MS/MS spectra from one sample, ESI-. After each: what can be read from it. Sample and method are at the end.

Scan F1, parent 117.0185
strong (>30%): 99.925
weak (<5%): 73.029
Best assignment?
Composition C4H5O4-; not identified further. The spectrum may be mixed. RT 3.8 min. Energy setting: 57.

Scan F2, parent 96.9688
strong (>30%): 78.958 [CClO2- (H2O lost)]
medium (5-30%): 96.969 [CH2ClO3- precursor]
weak (<5%): 79.956
Annotation?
Ion formula probably CH2ClO3-. A better scan would help confirm this. RT 3.8 min. Energy setting: 57.

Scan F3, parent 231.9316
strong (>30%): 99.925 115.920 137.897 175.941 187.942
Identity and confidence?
Reads as inorganic or metal-containing ion. RT 3.7 min. Energy setting: 57.

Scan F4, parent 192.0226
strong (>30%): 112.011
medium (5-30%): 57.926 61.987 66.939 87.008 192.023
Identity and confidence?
Ion formula probably C6H7O7-. What was isolated is the M+1 isotope of that ion. RT 3.8 min. Energy setting: 57.

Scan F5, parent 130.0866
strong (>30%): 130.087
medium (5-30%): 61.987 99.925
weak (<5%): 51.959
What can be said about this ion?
Ion formula probably C6H12NO2-. RT 3.8 min. Energy setting: 57.

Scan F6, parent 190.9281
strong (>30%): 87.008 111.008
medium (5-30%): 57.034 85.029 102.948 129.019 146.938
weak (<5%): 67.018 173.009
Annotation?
Reads as inorganic or metal-containing ion. A better scan would help confirm this. The spectrum may be mixed. RT 3.7 min. Energy setting: 57.

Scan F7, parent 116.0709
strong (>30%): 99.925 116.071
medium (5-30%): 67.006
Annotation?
Composition C5H10NO2-; not identified further. A better scan would help confirm this. The spectrum may be mixed. RT 3.8 min. Energy setting: 57.

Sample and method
Acquired on: Thermo Q Exactive HF hybrid Orbitrap
Study design: Brain Heart Infusion bacterial growth medium was spiked with individual drugs to test whether drugs remain intact. These medium-only samples were compared with drug-treated stool-derived communities from another study. Each drug was run in positive and negative HILIC mode.
Material: bacterial growth medium
Medium: Brain Heart Infusion
Treatment: Amisulpride
Run type: medium control
Dose: 20 µM
Dataset: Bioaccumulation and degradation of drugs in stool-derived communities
